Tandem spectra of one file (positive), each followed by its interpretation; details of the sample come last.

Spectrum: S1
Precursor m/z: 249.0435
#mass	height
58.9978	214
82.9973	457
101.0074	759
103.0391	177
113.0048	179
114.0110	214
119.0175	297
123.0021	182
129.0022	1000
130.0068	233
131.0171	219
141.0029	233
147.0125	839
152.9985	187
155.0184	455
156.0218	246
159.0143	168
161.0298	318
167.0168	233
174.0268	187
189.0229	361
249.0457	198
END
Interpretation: Mass differences fit C2H4O2 to 189.0229. Small ions: 103.0391 C4H7O3+. No confident formula. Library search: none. Retention 71 s.

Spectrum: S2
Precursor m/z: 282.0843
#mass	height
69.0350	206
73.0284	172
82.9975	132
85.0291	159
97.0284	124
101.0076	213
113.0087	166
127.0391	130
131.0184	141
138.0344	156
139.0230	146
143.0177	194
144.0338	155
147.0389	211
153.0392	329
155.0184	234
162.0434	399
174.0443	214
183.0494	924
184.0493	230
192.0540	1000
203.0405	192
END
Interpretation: Small ions: 85.0291 C4H5O2+, 73.0284 C3H5O2+. No confident formula. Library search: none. Retention 75 s.

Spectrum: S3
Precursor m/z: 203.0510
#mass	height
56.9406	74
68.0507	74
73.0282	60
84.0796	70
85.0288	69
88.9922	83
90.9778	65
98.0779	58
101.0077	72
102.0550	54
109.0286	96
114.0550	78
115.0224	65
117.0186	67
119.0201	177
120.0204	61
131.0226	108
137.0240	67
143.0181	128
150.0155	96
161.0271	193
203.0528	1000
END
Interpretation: Small ions: 73.0282 C3H5O2+. No confident formula. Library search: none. Retention 77 s.

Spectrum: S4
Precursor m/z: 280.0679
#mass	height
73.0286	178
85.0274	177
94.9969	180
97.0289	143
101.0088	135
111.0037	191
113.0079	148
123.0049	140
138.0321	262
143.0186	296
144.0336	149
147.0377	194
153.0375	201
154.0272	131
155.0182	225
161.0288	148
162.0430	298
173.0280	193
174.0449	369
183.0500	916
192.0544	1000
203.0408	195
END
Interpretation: Small ions: 97.0289 C5H5O2+, 73.0286 C3H5O2+. No confident formula. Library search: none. Retention 85 s.

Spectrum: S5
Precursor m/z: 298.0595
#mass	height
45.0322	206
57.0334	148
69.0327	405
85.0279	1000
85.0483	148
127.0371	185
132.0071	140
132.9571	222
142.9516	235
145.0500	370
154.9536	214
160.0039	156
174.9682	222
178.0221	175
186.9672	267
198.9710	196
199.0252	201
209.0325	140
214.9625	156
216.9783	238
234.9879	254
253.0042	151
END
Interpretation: Small ions: 85.0279 C4H5O2+, 57.0334 C3H5O+, 45.0322 C2H5O+. No confident formula. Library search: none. Retention 87 s.

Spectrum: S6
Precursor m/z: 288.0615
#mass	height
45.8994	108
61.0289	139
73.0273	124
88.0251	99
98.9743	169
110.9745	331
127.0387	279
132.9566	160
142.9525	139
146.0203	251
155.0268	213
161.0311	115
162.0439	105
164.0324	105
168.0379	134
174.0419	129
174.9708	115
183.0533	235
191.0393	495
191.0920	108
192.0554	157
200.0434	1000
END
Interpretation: Small ions: 73.0273 C3H5O2+, 61.0289 C2H5O2+. No confident formula. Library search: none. Retention 87 s.

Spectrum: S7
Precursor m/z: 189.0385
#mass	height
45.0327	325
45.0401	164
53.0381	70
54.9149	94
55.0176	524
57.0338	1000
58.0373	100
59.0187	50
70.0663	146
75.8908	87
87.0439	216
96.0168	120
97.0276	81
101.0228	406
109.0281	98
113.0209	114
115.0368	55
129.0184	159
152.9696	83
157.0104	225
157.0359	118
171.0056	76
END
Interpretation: Mass differences fit C2H4O2 to 129.0184. Small ions: 101.0228 C4H5O3+, 87.0439 C4H7O2+, 57.0338 C3H5O+, 55.0176 C3H3O+, 53.0381 C4H5+, 45.0327 C2H5O+. No confident formula. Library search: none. Retention 92 s.

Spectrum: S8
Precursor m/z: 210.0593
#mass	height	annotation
55.0181	51	C3H3O+
56.9641	34
67.0191	50
68.9968	390	C3HO2+
70.0030	22
87.0051	29
88.0014	23
111.0060	88
120.0070	40
129.0170	1000	C5H5O4+ (loss of CH7NO3)
130.0246	44
134.0117	42
139.0023	245
140.0045	30
144.9960	43
147.0292	63	C5H7O5+ (loss of CH5NO2)
155.0061	44
157.0135	247	C6H5O5+ (loss of 2 H2O + NH3)
157.0589	52
175.0210	24
176.0293	24
202.9838	44
END
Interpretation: [M+NH4]+ of C6H8O7, probably Citric acid, O=C(O)CC(O)(CC(=O)O)C(=O)O. Likely class: Carboxylic acids and derivatives. Retention 125 s.
Possible structures for C6H8O7 [M+NH4]+ (probability): Citric acid, O=C(O)CC(O)(CC(=O)O)C(=O)O (81%) | none of these (19%)

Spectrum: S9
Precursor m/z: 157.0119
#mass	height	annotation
55.0180	221	C3H3O+
55.9340	87
56.9637	87
67.0213	91
68.9978	1000	C3HO2+ (loss of C3H4O3)
78.9972	103
97.0103	130
97.0290	85
97.9675	67
106.9907	124
111.0078	653	C5H3O3+ (loss of CH2O2)
112.0116	144
116.9767	93
117.9357	65
120.0101	89
125.0008	209
125.0218	65
128.9506	114
129.0190	209	C5H5O4+ (loss of CO)
133.9468	81
139.0022	250
153.9541	89
END
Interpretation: C6H5O5+; most likely C6H4O5 as [M+H]+. No structure assigned. A better scan would help confirm this. Retention 130 s.
Possible structures for C6H4O5 [M+H]+ (probability): 4-hydroxy-6-oxopyran-2-carboxylic acid, O=C(O)c1cc(O)cc(=O)o1 (19%) | 2-hydroxy-6-oxopyran-4-carboxylic acid, O=C(O)c1cc(O)oc(=O)c1 (8%) | none of these (73%)

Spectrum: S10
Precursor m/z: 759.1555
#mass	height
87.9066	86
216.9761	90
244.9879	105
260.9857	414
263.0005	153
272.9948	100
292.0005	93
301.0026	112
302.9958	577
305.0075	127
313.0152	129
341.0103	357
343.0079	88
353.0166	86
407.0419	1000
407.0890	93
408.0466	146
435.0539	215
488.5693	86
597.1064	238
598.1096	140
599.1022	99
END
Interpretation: Mass differences fit C6H10O5 to 597.1064, C12H20O10 to 435.0539. No confident formula. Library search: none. Retention 373 s.

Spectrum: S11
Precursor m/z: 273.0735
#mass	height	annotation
53.0450	63
65.0404	51
77.0374	143	C6H5+
81.0324	61	C5H5O+
90.0412	64
91.0540	118	C7H7+
92.9842	45
105.0339	85	C7H5O+
105.0457	115
119.0468	45
121.1327	69
123.0444	1000	C7H7O2+
124.0462	126
125.0445	69
139.0409	45
147.0393	45
149.0930	56
161.0601	76	C10H9O2+
163.0595	58
171.0422	49
176.9740	45
190.0584	54
END
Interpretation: Best ion formula, uncertain: C15H13O5+. Retention 413 s.

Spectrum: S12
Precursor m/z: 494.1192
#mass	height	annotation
84.0436	174	C4H6NO+
99.0544	144	C4H7N2O+
142.0669	117
153.0829	105
189.0551	120	C11H9O3+
191.0157	152
204.0661	125	C11H10NO3+
216.0644	152
217.0299	98
219.0091	149
229.0347	139	C9H9O7+
241.0681	95	C15H13OS+
244.0419	318
245.0461	127
262.0647	98
273.0205	100	C14H9O4S+
295.0770	93
347.0709	1000	C16H15N2O5S+
365.8948	83
367.0628	117	C20H15O5S+
431.0863	100
433.0852	108
END
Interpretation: C21H24N3O9S+; most likely C21H23N3O9S as [M+H]+. No structure assigned. Likely class: Carboxylic acids and derivatives. A better scan would help confirm this. Retention 458 s.
Possible structures for C21H23N3O9S [M+H]+ (probability): CC1=C(SCC(NC(=O)CCC(N)C(=O)O)C(=O)NCC(=O)O)C(=O)c2c(O)cccc2C1=O (36%) | none of these (64%)

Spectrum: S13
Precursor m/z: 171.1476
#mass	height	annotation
46.0659	316	C2H8N+
47.0699	43
55.0547	719	C4H7+
71.9301	48
72.0437	1000	C3H6NO+ (loss of C6H13N)
72.9381	62
83.0840	245
83.0974	115
84.0894	52
89.0703	398	C3H9N2O+ (loss of C6H10)
89.9438	42
90.0755	81
90.9037	39
106.9977	53
122.0203	72
125.0008	38
128.9493	58
130.0074	32
146.9601	32
148.9782	40
158.0761	42
171.1483	273	C9H19N2O+ (precursor)
END
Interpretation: C9H19N2O+; most likely C9H18N2O as [M+H]+. No structure assigned. Likely class: Organic carbonic acids and derivatives. A better scan would help confirm this. Retention 523 s.
Possible structures for C9H18N2O [M+H]+ (probability): 3-Cyclohexyl-1,1-dimethylurea, CN(C)C(=O)NC1CCCCC1 (35%) | none of these (65%)

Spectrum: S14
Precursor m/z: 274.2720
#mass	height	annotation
57.0703	96	C4H9+
60.0515	57
70.0655	48	C4H8N+
71.0855	32	C5H11+
88.0751	147	C4H10NO+
94.0951	68
101.0590	39	C5H9O2+
102.0910	35	C5H12NO+
104.0615	35
106.0935	52
112.9742	36
148.0919	40
159.1260	30
210.9677	45
212.1082	28
256.2635	31	C16H34NO+ (loss of H2O)
257.2696	25
274.2740	1000	C16H36NO2+ (precursor)
END
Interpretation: Ion formula C16H36NO2+; adduct and structure open. Retention 725 s.
Possible structures (probability): Palmitic acid, CCCCCCCCCCCCCCCC(=O)O as [M+NH4]+ (30%) | Lauryldiethanolamine, CCCCCCCCCCCCN(CCO)CCO as [M+H]+ (28%) | none of these (42%)

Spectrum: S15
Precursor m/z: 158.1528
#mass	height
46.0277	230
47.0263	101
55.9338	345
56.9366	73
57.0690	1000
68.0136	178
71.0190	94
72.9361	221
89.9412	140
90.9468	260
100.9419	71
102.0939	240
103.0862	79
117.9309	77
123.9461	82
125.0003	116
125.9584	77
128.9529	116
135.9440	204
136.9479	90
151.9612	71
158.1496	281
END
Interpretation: C9H20NO+; most likely C9H19NO as [M+H]+. No structure assigned. Some main peaks are unassigned, so the spectrum may be mixed. Retention 782 s.

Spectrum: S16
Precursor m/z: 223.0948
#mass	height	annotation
65.0403	66
67.9395	56
71.0445	131
74.9712	94
77.0356	37
79.0529	49	C6H7+
93.0346	54	C6H5O+
93.9761	45
113.9446	91
119.0484	59	C8H7O+
121.0289	70	C7H5O2+
149.0225	1000	C8H5O3+ (loss of C4H10O)
149.0562	113
150.0266	157
174.9899	82
177.0519	106
177.9120	56
177.9616	91
178.0610	77
179.0604	52
201.0016	57
207.0287	75
END
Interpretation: C12H15O4+; most likely C12H14O4 as [M+H]+. No structure assigned. Retention 851 s.
Possible structures for C12H14O4 [M+H]+ (probability): Diethyl phthalate, CCOC(=O)c1ccccc1C(=O)OCC (30%) | Monobutyl phthalate, CCCCOC(=O)c1ccccc1C(=O)O (23%) | none of these (47%)

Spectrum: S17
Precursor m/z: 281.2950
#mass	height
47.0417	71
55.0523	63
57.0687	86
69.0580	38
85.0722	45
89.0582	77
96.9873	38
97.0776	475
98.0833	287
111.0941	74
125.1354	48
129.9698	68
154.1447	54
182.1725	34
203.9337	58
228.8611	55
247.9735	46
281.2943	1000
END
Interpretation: Ion formula C18H37N2+; adduct and structure open. A better scan would help confirm this. Retention 948 s.

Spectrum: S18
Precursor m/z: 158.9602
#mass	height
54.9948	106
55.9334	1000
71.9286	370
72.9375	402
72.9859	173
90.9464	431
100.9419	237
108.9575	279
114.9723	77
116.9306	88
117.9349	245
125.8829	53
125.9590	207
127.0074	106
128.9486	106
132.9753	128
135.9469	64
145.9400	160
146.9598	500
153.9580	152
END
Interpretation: Likely inorganic or metal-containing ion. Retention 962 s.

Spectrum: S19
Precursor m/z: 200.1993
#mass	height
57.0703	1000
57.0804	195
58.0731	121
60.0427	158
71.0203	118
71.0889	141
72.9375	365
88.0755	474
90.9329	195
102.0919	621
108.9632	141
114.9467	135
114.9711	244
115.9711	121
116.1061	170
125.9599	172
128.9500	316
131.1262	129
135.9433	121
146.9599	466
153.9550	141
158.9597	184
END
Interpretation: Small ions: 88.0755 C4H10NO+, 57.0703 C4H9+. Formula candidates: C12H26NO+, score 0.16. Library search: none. Retention 1054 s.

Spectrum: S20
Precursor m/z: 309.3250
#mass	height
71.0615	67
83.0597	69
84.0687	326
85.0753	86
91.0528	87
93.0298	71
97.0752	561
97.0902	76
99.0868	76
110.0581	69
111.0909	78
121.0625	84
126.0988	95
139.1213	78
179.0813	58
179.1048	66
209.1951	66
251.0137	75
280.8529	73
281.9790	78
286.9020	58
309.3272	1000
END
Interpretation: [M+H]+ of C20H40N2; a weak lead is 2-heptadecyl-4,5-dihydro-1H-imidazole, CCCCCCCCCCCCCCCCCC1=NCCN1 or something close to it. Retention 1056 s.

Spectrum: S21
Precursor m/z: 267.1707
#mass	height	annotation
73.0281	73
80.9735	161	H2O3P+
95.0480	75	C6H7O+
98.9491	128
98.9834	1000	H4O4P+
133.0457	128
156.8885	77
167.8696	122
209.0792	47
231.1151	56
262.8338	94
END
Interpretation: C12H28O4P+; most likely C12H27O4P as [M+H]+. No structure assigned. Likely class: Organic phosphoric acids and derivatives. Retention 1106 s.
Possible structures for C12H27O4P [M+H]+ (probability): Triisobutyl phosphate, CC(C)COP(=O)(OCC(C)C)OCC(C)C (15%) | Tributyl phosphate, CCCCOP(=O)(OCCCC)OCCCC (7%) | none of these (78%)

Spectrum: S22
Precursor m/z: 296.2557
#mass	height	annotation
55.0541	180	C4H7+
57.0698	1000	C4H9+
67.0545	111	C5H7+
68.0591	82
71.0866	218	C5H11+
81.0699	203	C6H9+
95.0866	154
98.1064	95
99.0809	148	C6H11O+
100.0745	79	C5H10NO+
116.0705	80	C5H10NO2+
123.0828	87
123.1172	133	C9H15+
135.1163	111	C10H15+
137.1306	120
141.1268	782	C9H17O+
156.1376	93	C9H18NO+
159.1207	87
177.1458	85
179.1064	80
258.8518	90
268.8882	84
END
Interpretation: Best ion formula, uncertain: C18H34NO2+. Retention 1118 s.
Possible structures for C18H35NO3 [M+H-H2O]+ (probability): 2-(pentadecanoylamino)propanoic acid, CCCCCCCCCCCCCCC(=O)NC(C)C(=O)O (30%) | N-palmitoylglycine, CCCCCCCCCCCCCCCC(=O)NCC(=O)O (3%) | none of these (67%)

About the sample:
Source: Nepenthes x ventrata
Mass spectrometer: Bruker Daltonics maXis series
Preparation in this study: Tissue powder extracted with MeOH:ammonium acetate buffer (polar) or MTBE:MeOH:water (lipid); UPLC-ESI-qTOF (Bruker maXis), positive mode, data-dependent MS/MS; polar extracts injected concentrated and 1:10 diluted.
Method: diluted 1:10 injection, positive mode
Material: pitcher tissue
Extract: polar (methanol buffer)
Treatment: fed Drosophila melanogaster
Time: 72 h
Study: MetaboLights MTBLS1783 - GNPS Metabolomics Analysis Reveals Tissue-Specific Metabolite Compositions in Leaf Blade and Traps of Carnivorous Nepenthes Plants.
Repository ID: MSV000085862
